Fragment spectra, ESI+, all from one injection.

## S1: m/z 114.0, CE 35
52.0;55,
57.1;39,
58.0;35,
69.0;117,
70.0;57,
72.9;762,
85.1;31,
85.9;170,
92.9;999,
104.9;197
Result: Likely inorganic or metal-containing ion. RT = 16.2 min

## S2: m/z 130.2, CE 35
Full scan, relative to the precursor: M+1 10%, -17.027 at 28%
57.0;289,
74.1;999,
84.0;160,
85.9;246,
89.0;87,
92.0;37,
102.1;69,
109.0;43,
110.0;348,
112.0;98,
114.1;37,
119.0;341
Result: Best ion formula, uncertain: C8H20N+. RT = 16.4 min

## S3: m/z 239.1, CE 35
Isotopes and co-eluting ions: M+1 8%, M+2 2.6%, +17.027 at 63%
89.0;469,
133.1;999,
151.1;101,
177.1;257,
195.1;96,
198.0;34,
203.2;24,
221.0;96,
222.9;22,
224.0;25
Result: Ion formula C10H23O6+; adduct and structure open. A better scan would help confirm this. RT = 16.5 min

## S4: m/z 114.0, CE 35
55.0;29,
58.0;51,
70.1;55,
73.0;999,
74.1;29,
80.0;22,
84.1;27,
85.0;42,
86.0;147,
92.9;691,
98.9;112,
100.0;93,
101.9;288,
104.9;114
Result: Likely inorganic or metal-containing ion. RT = 16.6 min

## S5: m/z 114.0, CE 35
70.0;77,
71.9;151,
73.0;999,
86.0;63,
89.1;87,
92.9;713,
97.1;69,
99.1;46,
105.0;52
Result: Likely inorganic or metal-containing ion. RT = 17.0 min

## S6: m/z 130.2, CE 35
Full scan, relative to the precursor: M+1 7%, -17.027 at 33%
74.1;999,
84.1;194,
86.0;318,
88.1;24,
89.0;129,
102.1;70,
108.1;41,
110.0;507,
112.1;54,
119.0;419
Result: Best ion formula, uncertain: C8H20N+. RT = 17.1 min

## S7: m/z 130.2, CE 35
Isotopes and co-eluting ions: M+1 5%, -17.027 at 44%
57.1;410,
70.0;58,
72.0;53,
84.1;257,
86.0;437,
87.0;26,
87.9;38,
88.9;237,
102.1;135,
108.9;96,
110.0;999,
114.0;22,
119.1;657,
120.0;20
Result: Best ion formula, uncertain: C8H20N+. RT = 17.2 min

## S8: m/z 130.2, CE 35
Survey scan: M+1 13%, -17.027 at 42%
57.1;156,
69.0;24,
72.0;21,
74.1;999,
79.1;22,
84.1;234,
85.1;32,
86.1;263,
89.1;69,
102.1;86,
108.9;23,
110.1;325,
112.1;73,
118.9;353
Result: Best ion formula, uncertain: C8H20N+. A better scan would help confirm this. RT = 17.2 min

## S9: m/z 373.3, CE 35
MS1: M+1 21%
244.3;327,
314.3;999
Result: Best ion formula, uncertain: C22H37N4O+. A better scan would help confirm this. RT = 17.4 min

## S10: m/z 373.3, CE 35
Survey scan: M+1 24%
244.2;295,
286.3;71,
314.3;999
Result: Best ion formula, uncertain: C22H37N4O+. A better scan would help confirm this. RT = 17.5 min

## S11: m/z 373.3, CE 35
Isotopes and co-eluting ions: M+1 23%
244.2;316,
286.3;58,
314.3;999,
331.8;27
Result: Best ion formula, uncertain: C22H37N4O+. A better scan would help confirm this. RT = 17.5 min

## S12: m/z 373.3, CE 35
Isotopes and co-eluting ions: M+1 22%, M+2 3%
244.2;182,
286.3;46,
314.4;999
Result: Best ion formula, uncertain: C22H37N4O+. A better scan would help confirm this. RT = 17.6 min

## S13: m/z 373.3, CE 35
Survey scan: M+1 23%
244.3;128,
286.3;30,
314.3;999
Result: Best ion formula, uncertain: C22H37N4O+. A better scan would help confirm this. RT = 17.6 min

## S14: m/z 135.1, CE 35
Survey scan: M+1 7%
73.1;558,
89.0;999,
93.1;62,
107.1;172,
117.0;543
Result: Best ion formula, uncertain: C6H15O3+. RT = 17.6 min

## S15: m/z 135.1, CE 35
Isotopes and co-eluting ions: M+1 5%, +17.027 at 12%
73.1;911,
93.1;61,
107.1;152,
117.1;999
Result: Best ion formula, uncertain: C6H15O3+. A better scan would help confirm this. RT = 17.6 min

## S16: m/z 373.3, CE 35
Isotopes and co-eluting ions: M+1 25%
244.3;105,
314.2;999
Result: Best ion formula, uncertain: C22H37N4O+. A better scan would help confirm this. RT = 17.6 min

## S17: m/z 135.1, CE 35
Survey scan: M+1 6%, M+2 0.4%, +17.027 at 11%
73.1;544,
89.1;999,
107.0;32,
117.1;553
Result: Best ion formula, uncertain: C6H15O3+. RT = 17.7 min

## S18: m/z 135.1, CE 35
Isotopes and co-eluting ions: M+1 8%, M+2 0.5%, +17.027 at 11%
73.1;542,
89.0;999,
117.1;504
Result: Best ion formula, uncertain: C6H15O3+. A better scan would help confirm this. RT = 17.7 min

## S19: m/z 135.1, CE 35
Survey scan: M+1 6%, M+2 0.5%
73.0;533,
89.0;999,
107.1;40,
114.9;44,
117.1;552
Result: Best ion formula, uncertain: C6H15O3+. RT = 17.8 min

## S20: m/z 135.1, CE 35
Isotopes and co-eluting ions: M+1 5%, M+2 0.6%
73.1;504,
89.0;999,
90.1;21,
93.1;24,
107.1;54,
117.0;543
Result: Best ion formula, uncertain: C6H15O3+. RT = 17.8 min

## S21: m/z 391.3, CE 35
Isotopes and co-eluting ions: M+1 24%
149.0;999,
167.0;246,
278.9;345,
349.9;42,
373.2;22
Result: Best ion formula, uncertain: C24H39O4+. RT = 17.8 min

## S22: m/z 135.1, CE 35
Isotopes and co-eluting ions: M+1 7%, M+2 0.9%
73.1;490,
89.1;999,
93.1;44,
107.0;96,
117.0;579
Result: Ion formula C6H15O3+; adduct and structure open. A better scan would help confirm this. RT = 17.9 min

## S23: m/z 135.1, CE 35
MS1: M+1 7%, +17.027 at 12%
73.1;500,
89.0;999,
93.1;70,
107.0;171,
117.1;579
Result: Ion formula C6H15O3+; adduct and structure open. A better scan would help confirm this. RT = 18.0 min

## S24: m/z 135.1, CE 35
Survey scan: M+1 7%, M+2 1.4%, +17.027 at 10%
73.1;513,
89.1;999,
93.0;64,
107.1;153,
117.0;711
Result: Best ion formula, uncertain: C6H15O3+. RT = 18.0 min

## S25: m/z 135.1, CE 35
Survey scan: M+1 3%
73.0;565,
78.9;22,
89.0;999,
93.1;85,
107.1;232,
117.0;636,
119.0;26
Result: Best ion formula, uncertain: C6H15O3+. RT = 18.1 min

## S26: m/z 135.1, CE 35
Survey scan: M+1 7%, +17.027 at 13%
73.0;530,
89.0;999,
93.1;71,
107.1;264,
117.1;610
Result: Best ion formula, uncertain: C6H15O3+. RT = 18.1 min

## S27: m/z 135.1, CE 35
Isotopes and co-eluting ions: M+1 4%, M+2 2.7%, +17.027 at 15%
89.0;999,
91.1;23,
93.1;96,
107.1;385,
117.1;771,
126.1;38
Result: Best ion formula, uncertain: C6H15O3+. RT = 18.2 min

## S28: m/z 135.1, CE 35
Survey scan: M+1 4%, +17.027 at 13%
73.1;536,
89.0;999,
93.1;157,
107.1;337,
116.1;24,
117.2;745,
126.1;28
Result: Ion formula C6H15O3+; adduct and structure open. A better scan would help confirm this. RT = 18.3 min

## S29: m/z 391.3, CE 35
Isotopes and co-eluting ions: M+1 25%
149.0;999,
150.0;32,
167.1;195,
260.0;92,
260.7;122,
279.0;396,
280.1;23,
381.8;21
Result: Best ion formula, uncertain: C24H39O4+. RT = 18.7 min

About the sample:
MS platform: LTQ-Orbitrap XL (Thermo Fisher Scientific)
Sample metadata: blank or medium control
Data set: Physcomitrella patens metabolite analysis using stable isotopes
